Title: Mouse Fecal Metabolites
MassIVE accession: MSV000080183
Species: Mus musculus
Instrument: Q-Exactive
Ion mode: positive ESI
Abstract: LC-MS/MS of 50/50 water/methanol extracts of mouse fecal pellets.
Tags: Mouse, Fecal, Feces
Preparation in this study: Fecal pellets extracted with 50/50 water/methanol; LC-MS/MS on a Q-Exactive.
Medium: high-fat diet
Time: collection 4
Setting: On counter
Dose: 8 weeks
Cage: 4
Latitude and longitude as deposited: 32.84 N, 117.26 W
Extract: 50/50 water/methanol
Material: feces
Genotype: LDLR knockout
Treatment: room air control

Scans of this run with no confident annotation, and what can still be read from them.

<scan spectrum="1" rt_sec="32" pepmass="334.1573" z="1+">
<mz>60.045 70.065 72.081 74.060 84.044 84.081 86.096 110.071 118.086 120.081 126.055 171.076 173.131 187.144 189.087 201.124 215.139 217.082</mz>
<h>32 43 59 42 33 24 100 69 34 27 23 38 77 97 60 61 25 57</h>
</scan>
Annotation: Small ions: 120.081 C8H10N+, 118.086 C5H12NO2+, 86.096 C5H12N+, 84.081 C5H10N+, 84.044 C4H6NO+, 74.060 C3H8NO+, 72.081 C4H10N+, 70.065 C4H8N+, 60.045 C2H6NO+. Often a marker: 120.081 (phenylalanine immonium), 86.096 (leucine or isoleucine immonium), 84.081 (lysine or pipecolate immonium); isomers are possible.

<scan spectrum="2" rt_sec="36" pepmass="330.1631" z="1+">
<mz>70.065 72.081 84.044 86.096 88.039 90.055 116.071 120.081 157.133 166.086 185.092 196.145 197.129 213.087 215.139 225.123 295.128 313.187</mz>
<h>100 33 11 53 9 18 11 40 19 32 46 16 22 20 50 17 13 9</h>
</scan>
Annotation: Neutral losses: H2O + NH3 to 295.128. Small ions: 120.081 C8H10N+, 116.071 C5H10NO2+, 90.055 C3H8NO2+, 88.039 C3H6NO2+, 86.096 C5H12N+, 84.044 C4H6NO+, 72.081 C4H10N+, 70.065 C4H8N+. Often a marker: 120.081 (phenylalanine immonium), 86.096 (leucine or isoleucine immonium), 70.065 (proline immonium); isomers are possible. Candidate ion formulas, none certain: C12H25N3NaO6+, score 0.09.

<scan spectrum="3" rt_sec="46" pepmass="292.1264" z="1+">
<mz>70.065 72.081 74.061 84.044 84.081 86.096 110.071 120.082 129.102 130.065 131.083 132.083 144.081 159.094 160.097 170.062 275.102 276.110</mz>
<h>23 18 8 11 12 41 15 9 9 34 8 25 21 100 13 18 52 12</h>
<ion>"C4H8N+" "C4H10N+" "C3H8NO+" "C4H6NO+" "C5H10N+" "C5H12N+" "C5H8N3+" "" "C6H13N2O+" "C9H8N+" "" "" "C10H10N+" "" "" "" "C14H15N2O4+ (NH3 lost)" "C14H16N2O4+•"</ion>
</scan>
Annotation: Composition C14H18N3O4+; not identified further. Class: Carboxylic acids and derivatives.

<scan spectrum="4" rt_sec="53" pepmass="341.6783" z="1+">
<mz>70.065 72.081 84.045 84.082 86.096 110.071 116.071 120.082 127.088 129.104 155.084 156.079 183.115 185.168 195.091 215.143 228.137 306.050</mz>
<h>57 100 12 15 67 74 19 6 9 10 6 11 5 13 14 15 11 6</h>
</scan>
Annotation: Small ions: 129.104 C6H13N2O+, 116.071 C5H10NO2+, 86.096 C5H12N+, 84.082 C5H10N+, 84.045 C4H6NO+, 72.081 C4H10N+, 70.065 C4H8N+. Often a marker: 86.096 (leucine or isoleucine immonium), 84.082 (lysine or pipecolate immonium), 70.065 (proline immonium); isomers are possible.

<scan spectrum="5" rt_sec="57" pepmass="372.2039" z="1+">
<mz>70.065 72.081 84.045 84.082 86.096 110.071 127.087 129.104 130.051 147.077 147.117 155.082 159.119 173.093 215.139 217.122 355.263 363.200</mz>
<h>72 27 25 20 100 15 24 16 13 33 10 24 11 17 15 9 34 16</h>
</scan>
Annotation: Small ions: 147.117 C11H15+, 86.096 C5H12N+, 84.082 C5H10N+, 84.045 C4H6NO+, 72.081 C4H10N+, 70.065 C4H8N+. Often a marker: 86.096 (leucine or isoleucine immonium), 84.082 (lysine or pipecolate immonium), 84.045 (glutamate or glutamine fragment); isomers are possible.

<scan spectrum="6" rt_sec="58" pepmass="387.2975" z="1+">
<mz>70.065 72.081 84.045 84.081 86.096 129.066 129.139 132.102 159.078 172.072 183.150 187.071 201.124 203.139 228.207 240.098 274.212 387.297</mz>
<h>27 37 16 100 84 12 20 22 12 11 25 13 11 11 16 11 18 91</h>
<ion>"C4H8N+" "C4H10N+" "C4H6NO+" "C5H10N+" "C5H12N+" "C5H9N2O2+" "C7H17N2+" "C6H14NO2+" "C9H9N3+•" "C6H10N3O3+" "C10H19N2O+" "C7H11N2O4+" "C9H17N2O3+" "C9H19N2O3+" "C12H26N3O+" "" "C13H28N3O3+" "C19H39N4O4+ (precursor)"</ion>
</scan>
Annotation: Likely formula C19H38N4O4 ([M+H]+, ion C19H39N4O4+).

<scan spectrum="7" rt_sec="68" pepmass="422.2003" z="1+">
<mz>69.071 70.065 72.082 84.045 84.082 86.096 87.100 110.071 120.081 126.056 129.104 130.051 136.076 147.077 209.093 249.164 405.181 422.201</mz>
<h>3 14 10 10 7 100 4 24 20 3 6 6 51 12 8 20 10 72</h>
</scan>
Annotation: Small ions: 120.081 C8H10N+, 86.096 C5H12N+, 84.082 C5H10N+, 84.045 C4H6NO+, 72.082 C4H10N+, 70.065 C4H8N+. Often a marker: 120.081 (phenylalanine immonium), 86.096 (leucine or isoleucine immonium); isomers are possible.

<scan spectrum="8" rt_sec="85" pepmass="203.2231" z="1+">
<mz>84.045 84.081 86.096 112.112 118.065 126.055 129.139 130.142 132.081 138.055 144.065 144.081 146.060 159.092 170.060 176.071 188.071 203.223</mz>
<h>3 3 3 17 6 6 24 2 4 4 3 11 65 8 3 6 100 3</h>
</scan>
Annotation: Composition C10H27N4+; not identified further. Some main peaks are unassigned, so the spectrum may be mixed.

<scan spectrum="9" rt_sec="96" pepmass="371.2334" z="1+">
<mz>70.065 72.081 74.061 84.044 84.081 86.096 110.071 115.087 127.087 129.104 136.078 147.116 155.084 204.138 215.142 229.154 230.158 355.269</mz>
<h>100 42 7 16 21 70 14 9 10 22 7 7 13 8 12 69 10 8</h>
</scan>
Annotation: Small ions: 115.087 C5H11N2O+, 86.096 C5H12N+, 84.081 C5H10N+, 84.044 C4H6NO+, 74.061 C3H8NO+, 72.081 C4H10N+, 70.065 C4H8N+. Often a marker: 86.096 (leucine or isoleucine immonium), 84.081 (lysine or pipecolate immonium), 84.044 (glutamate or glutamine fragment); isomers are possible. Candidate ion formulas, none certain: C22H31N2O3+, score 0.42.

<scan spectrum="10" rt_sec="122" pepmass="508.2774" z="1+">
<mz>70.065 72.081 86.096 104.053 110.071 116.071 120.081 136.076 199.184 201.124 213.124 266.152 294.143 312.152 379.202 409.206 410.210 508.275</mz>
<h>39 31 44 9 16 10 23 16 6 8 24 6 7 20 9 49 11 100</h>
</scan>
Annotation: Small ions: 120.081 C8H10N+, 116.071 C5H10NO2+, 86.096 C5H12N+, 72.081 C4H10N+, 70.065 C4H8N+. Often a marker: 120.081 (phenylalanine immonium), 86.096 (leucine or isoleucine immonium), 70.065 (proline immonium); isomers are possible.

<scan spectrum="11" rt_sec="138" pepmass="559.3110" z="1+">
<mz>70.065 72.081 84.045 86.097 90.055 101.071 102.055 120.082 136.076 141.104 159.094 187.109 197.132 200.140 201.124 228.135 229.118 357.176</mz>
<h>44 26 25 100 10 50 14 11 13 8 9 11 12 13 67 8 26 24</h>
<ion>"C4H8N+" "C4H10N+" "C4H6NO+" "C5H12N+" "C3H8NO2+" "C4H9N2O+" "C4H8NO2+" "" "C8H10NO+" "" "" "C8H15N2O3+" "C15H17+" "C9H18N3O2+" "C9H17N2O3+" "C10H18N3O3+" "" "C15H25N4O6+"</ion>
</scan>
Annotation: Likely formula C24H42N6O9 ([M+H]+, ion C24H43N6O9+).
Structure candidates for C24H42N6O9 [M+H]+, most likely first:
  CC(C)CC(NC(=O)C(N)CC(=O)O)C(=O)NC(CCC(N)=O)C(=O)NC(CC(C)C)C(=O)NC(C)C(=O)O (in silico): 0.10
  none of these: 0.90

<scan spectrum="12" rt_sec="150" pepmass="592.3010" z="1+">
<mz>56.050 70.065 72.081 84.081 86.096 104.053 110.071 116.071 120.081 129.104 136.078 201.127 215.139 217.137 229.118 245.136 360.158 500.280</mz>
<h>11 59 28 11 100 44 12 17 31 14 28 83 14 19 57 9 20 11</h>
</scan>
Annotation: Small ions: 120.081 C8H10N+, 116.071 C5H10NO2+, 86.096 C5H12N+, 84.081 C5H10N+, 72.081 C4H10N+, 70.065 C4H8N+, 56.050 C3H6N+. Often a marker: 120.081 (phenylalanine immonium), 86.096 (leucine or isoleucine immonium), 70.065 (proline immonium); isomers are possible.

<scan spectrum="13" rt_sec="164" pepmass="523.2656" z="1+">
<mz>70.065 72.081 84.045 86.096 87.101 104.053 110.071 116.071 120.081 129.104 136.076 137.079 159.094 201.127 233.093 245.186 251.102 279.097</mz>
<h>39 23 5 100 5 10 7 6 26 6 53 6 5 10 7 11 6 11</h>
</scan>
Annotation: Small ions: 120.081 C8H10N+, 116.071 C5H10NO2+, 86.096 C5H12N+, 72.081 C4H10N+, 70.065 C4H8N+. Often a marker: 120.081 (phenylalanine immonium), 86.096 (leucine or isoleucine immonium), 70.065 (proline immonium); isomers are possible.

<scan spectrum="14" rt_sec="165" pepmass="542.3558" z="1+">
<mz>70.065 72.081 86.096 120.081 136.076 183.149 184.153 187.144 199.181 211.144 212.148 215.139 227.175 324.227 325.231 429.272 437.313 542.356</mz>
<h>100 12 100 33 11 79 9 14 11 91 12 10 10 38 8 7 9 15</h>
<ion>"C4H8N+" "C4H10N+" "C5H12N+" "C8H10N+" "C8H10NO+" "C10H19N2O+" "" "C9H19N2O2+" "C11H23N2O+" "C11H19N2O2+" "" "C10H19N2O3+" "C12H23N2O2+" "C17H30N3O3+" "" "" "C23H41N4O4+" "C26H48N5O7+ (precursor)"</ion>
</scan>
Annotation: Tentatively CCC(C)C(NC(=O)C(N)CC(C)C)C(=O)NC(C(=O)NC(C(=O)N1CCCC1C(=O)O)C(C)O)C(C)C or a related isomer (C26H47N5O7, [M+H]+).

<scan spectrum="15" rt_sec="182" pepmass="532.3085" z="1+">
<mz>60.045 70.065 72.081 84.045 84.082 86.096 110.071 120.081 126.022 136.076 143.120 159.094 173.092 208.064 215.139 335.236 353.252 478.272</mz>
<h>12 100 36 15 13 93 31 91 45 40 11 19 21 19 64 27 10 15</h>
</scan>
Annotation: Small ions: 120.081 C8H10N+, 86.096 C5H12N+, 84.082 C5H10N+, 84.045 C4H6NO+, 72.081 C4H10N+, 70.065 C4H8N+, 60.045 C2H6NO+. Often a marker: 120.081 (phenylalanine immonium), 86.096 (leucine or isoleucine immonium), 70.065 (proline immonium); isomers are possible.

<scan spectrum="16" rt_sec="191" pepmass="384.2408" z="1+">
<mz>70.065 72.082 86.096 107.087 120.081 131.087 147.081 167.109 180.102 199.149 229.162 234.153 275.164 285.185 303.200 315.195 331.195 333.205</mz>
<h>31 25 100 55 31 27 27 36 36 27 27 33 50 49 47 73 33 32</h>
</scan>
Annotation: Composition C20H34NO6+; not identified further.

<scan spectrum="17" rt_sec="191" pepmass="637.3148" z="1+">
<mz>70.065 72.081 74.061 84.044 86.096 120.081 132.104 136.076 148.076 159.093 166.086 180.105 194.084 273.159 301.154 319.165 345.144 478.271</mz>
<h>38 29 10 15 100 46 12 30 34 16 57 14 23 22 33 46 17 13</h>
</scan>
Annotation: Small ions: 120.081 C8H10N+, 86.096 C5H12N+, 84.044 C4H6NO+, 74.061 C3H8NO+, 72.081 C4H10N+, 70.065 C4H8N+. Often a marker: 120.081 (phenylalanine immonium), 86.096 (leucine or isoleucine immonium), 84.044 (glutamate or glutamine fragment); isomers are possible.

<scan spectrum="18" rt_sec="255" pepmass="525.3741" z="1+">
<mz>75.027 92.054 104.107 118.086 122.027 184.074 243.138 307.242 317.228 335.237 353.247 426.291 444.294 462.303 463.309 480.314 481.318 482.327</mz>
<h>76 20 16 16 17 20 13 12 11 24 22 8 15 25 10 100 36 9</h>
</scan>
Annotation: Neutral losses: C2H7N to 480.314. Small ions: 118.086 C5H12NO2+, 104.107 C5H14NO+. Often a marker: 104.107 (choline); isomers are possible.

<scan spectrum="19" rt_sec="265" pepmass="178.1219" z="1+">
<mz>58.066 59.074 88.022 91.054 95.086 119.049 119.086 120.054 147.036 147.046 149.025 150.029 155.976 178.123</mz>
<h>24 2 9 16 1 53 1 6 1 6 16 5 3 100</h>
<ion>"C3H8N+" "" "" "C7H7+ (C4H9NO lost)" "" "C8H7O+ (C3H9N lost)" "" "" "" "" "" "" "" "C11H16NO+ (precursor)"</ion>
</scan>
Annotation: Likely formula C11H16NO ([M]+, ion C11H16NO+). A better scan would help confirm this.
Structure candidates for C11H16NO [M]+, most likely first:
  (2-formylphenyl)methyl-trimethylazanium, C[N+](C)(C)Cc1ccccc1C=O: 0.26
  (3-formylphenyl)methyl-trimethylazanium, C[N+](C)(C)Cc1cccc(C=O)c1: 0.20
  trimethyl(phenacyl)azanium, C[N+](C)(C)CC(=O)c1ccccc1: 0.07
  none of these: 0.47

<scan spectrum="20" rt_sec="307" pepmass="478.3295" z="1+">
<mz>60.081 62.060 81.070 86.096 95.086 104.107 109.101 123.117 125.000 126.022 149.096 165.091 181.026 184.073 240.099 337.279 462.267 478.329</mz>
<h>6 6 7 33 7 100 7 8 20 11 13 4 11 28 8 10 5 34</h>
<ion>"C3H10N+" "C2H8NO+" "C6H9+" "C5H12N+" "C7H11+" "C5H14NO+" "C8H13+" "C9H15+" "C2H6O4P+" "" "C10H13O+" "C10H13O2+" "C5H10O5P+" "C5H15NO4P+" "C8H19NO5P+" "" "" "C24H49NO6P+ (precursor)"</ion>
</scan>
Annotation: Likely formula C24H48NO6P ([M+H]+, ion C24H49NO6P+). Class: Glycerophospholipids.

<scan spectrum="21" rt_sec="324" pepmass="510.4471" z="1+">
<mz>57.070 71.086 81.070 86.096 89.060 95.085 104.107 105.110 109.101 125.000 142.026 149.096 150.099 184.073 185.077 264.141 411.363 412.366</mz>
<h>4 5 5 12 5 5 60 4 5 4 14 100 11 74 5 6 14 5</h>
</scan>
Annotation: Small ions: 109.101 C8H13+, 104.107 C5H14NO+, 95.085 C7H11+, 89.060 C4H9O2+, 86.096 C5H12N+, 81.070 C6H9+, 71.086 C5H11+. Often a marker: 104.107 (choline); isomers are possible.
